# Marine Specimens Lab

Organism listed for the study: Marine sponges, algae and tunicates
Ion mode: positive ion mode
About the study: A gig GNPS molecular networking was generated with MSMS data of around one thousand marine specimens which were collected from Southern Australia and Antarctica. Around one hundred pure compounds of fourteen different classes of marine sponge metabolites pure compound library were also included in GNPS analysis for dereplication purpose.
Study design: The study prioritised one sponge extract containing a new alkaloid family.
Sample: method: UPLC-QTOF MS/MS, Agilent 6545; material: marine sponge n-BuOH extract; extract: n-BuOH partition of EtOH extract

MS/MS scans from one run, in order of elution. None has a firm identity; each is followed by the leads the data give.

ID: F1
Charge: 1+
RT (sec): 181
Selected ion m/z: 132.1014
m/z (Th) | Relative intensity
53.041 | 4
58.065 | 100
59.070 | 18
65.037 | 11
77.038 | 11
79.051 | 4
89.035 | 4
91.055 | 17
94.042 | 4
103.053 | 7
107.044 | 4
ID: Composition C6H14NO2+; not identified further. A better scan would help confirm this.
Peaks: 58.065 C3H8N+ (C3H6O2 lost); 65.037 C5H5+ (CH9NO2 lost)
Possible structures (probability): (3-hydroxy-2-oxopropyl)-trimethylazanium, C[N+](C)(C)CC(=O)CO as [M]+ 0.04; Alanine betaine, CC(C(=O)[O-])[N+](C)(C)C as [M]+ 0.04; (2-methoxy-2-oxoethyl)-trimethylazanium, COC(=O)C[N+](C)(C)C as [M]+ 0.03; not listed 0.89

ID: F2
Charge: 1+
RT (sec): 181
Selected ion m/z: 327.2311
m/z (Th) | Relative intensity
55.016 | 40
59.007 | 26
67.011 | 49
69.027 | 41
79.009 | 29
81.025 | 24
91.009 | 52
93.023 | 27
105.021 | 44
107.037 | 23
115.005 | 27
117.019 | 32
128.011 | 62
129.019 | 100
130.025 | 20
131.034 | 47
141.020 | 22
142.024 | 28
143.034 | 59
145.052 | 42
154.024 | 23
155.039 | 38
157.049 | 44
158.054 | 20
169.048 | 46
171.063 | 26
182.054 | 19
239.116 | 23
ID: Best ion formula, uncertain: C20H32NaO2+. A better scan would help confirm this. Some main peaks are unassigned, so the spectrum may be mixed.

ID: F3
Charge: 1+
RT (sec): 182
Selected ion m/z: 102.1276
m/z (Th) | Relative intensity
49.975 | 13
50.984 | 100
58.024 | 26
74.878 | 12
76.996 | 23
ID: Best ion formula, uncertain: C6H16N+. Some main peaks are unassigned, so the spectrum may be mixed.

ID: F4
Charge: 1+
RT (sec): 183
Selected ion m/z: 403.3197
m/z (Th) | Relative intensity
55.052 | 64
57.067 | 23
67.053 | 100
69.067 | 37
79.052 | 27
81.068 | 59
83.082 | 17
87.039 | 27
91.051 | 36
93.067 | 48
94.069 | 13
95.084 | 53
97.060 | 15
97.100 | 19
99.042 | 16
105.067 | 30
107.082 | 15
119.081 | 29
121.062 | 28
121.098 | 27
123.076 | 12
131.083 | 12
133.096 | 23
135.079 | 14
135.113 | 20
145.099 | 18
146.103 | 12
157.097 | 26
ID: Best ion formula, uncertain: C26H43O3+. Some main peaks are unassigned, so the spectrum may be mixed.

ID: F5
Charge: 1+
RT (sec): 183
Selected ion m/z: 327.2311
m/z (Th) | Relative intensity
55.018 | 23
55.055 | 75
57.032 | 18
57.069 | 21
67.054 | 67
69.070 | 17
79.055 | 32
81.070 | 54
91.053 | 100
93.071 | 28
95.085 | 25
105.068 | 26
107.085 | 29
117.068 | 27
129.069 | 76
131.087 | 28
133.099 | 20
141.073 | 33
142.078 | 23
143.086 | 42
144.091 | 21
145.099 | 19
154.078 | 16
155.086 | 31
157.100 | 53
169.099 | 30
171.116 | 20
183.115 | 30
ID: Best ion formula, uncertain: C22H31O2+.
Peaks: 55.018 C3H3O+; 55.055 C4H7+; 57.032 C3H5O+; 57.069 C4H9+; 67.054 C5H7+; 69.070 C5H9+; 79.055 C6H7+; 81.070 C6H9+; 91.053 C7H7+; 93.071 C7H9+; 95.085 C7H11+; 107.085 C8H11+; 117.068 C9H9+; 129.069 C10H9+; 131.087 C10H11+; 143.086 C11H11+; 155.086 C12H11+; 157.100 C12H13+; 171.116 C13H15+; 183.115 C14H15+

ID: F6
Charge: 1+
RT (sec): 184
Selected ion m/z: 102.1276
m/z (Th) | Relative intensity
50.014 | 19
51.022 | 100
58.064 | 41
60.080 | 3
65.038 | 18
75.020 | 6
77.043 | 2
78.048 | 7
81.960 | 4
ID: Likely formula C6H15N ([M+H]+, ion C6H16N+).

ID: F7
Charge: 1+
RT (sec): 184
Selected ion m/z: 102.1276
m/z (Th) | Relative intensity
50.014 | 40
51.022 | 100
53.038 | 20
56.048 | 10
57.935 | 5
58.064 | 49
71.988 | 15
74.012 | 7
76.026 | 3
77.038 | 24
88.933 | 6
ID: Likely formula C6H15N ([M+H]+, ion C6H16N+).

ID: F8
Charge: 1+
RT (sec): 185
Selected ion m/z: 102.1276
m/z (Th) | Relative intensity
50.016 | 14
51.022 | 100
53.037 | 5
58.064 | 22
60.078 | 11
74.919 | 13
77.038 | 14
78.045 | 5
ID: Likely formula C6H15N ([M+H]+, ion C6H16N+).

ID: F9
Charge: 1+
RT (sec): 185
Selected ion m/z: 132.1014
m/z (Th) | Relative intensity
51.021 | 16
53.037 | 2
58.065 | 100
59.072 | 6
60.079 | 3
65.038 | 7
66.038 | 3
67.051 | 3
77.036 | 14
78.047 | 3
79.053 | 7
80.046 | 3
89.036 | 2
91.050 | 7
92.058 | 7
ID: Composition C6H14NO2+; not identified further. A better scan would help confirm this.
Peaks: 58.065 C3H8N+ (C3H6O2 lost); 65.038 C5H5+ (CH9NO2 lost); 79.053 C6H7+ (2 H2O + NH3 lost)
Possible structures (probability): (3-hydroxy-2-oxopropyl)-trimethylazanium, C[N+](C)(C)CC(=O)CO as [M]+ 0.04; Alanine betaine, CC(C(=O)[O-])[N+](C)(C)C as [M]+ 0.04; (2-methoxy-2-oxoethyl)-trimethylazanium, COC(=O)C[N+](C)(C)C as [M]+ 0.03; not listed 0.89

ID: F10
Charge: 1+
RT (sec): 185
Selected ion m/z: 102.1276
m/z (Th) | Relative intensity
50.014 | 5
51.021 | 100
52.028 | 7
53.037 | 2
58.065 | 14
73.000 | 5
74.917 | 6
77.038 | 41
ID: Composition C6H16N+; not identified further. A better scan would help confirm this. Some main peaks are unassigned, so the spectrum may be mixed.

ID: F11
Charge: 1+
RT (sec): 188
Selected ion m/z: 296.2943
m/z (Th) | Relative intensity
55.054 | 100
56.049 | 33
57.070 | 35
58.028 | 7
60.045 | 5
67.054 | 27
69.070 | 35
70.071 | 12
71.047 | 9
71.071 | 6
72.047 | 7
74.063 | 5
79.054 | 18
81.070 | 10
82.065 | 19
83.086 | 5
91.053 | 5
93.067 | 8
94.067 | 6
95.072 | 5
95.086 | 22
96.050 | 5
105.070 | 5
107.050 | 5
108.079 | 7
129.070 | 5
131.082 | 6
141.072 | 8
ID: Best ion formula, uncertain: C19H38NO+.
Peaks: 55.054 C4H7+; 56.049 C3H6N+; 57.070 C4H9+; 58.028 C2H4NO+; 60.045 C2H6NO+; 67.054 C5H7+; 69.070 C5H9+; 79.054 C6H7+; 81.070 C6H9+; 82.065 C5H8N+; 83.086 C6H11+; 91.053 C7H7+; 95.086 C7H11+; 105.070 C8H9+

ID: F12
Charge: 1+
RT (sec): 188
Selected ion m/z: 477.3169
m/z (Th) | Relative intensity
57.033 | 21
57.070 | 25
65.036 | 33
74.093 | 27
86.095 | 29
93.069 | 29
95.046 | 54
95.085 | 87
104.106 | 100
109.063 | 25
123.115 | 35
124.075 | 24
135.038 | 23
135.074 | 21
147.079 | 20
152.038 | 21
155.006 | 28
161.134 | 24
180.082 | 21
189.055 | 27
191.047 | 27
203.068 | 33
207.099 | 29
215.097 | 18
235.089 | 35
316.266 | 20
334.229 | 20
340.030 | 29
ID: Low-mass fragments fit 104.106 C5H14NO+, 86.095 C5H12N+, 57.070 C4H9+, 57.033 C3H5O+. Often a marker: 104.106 (choline), 86.095 (leucine or isoleucine immonium); isomers are possible.

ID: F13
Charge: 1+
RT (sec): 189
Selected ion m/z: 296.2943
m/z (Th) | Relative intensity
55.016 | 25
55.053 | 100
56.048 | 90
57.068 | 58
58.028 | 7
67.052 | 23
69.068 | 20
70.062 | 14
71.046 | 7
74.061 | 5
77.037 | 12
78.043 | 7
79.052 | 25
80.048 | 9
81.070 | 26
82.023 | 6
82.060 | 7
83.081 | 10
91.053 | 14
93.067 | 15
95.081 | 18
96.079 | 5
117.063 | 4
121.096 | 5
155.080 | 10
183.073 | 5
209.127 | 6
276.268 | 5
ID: Likely formula C19H37NO ([M+H]+, ion C19H38NO+). A better scan would help confirm this.
Peaks: 55.053 C4H7+; 56.048 C3H6N+; 58.028 C2H4NO+; 74.061 C3H8NO+; 77.037 C6H5+; 80.048 C5H6N+; 81.070 C6H9+; 91.053 C7H7+

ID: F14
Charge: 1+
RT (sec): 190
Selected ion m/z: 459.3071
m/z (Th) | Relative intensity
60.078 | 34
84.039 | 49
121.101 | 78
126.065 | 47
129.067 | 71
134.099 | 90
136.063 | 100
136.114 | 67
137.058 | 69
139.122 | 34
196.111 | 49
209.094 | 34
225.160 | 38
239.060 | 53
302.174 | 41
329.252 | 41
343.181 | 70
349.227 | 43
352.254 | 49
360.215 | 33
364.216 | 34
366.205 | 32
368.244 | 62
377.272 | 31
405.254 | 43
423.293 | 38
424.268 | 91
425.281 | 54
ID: Neutral losses: H2O + NH3 to 424.268, C3H9NO2 to 368.244. Low-mass fragments fit 121.101 C9H13+.

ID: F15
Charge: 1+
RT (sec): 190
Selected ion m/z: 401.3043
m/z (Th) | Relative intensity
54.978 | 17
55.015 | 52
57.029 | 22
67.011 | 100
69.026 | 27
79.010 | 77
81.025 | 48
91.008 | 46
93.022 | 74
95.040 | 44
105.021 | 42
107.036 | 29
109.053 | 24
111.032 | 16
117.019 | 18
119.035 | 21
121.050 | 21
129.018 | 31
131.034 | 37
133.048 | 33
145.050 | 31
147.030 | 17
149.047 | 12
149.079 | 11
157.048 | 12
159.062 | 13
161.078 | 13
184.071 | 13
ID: Best ion formula, uncertain: C26H41O3+. A better scan would help confirm this. Some main peaks are unassigned, so the spectrum may be mixed.

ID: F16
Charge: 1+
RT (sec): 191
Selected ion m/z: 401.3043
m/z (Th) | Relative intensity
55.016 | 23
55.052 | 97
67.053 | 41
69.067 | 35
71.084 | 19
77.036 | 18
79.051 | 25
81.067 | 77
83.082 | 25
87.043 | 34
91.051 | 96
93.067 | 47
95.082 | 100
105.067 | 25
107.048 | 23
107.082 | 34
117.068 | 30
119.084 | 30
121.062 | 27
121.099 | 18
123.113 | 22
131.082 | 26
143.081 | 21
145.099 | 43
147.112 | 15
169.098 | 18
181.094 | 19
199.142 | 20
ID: Composition C26H41O3+; not identified further. Some main peaks are unassigned, so the spectrum may be mixed.

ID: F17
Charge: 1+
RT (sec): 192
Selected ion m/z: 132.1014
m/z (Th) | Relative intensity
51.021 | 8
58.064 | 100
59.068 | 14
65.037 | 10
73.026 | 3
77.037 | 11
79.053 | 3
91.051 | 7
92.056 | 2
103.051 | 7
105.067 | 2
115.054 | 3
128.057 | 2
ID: Likely formula C6H13NO2 ([M+H]+, ion C6H14NO2+). A better scan would help confirm this.
Peaks: 58.064 C3H8N+ (C3H6O2 lost)

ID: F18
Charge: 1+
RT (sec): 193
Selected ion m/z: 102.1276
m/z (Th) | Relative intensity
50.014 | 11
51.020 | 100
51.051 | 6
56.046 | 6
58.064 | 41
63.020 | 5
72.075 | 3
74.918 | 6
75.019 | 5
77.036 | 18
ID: Composition C6H16N+; not identified further. A better scan would help confirm this. Some main peaks are unassigned, so the spectrum may be mixed.

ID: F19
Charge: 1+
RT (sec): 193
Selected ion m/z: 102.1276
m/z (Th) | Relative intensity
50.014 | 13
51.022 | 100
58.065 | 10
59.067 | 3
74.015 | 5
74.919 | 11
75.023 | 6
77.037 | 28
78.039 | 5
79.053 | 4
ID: Composition C6H16N+; not identified further. A better scan would help confirm this.
